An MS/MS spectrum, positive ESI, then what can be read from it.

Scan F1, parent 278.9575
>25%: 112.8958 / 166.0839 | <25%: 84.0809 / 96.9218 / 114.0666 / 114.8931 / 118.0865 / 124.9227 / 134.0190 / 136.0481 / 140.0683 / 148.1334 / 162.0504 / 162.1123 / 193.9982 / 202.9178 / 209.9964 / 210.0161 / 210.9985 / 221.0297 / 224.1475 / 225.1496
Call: Formula: undetermined. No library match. RT = 0.3 min

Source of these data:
Source: Homo sapiens
Instrument: Q Exactive
Study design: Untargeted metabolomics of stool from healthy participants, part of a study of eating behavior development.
This injection: material: stool; extract: ethanol-water (9:1); method: C18 RP-UHPLC, Q Exactive, positive mode; clinical group: healthy
Data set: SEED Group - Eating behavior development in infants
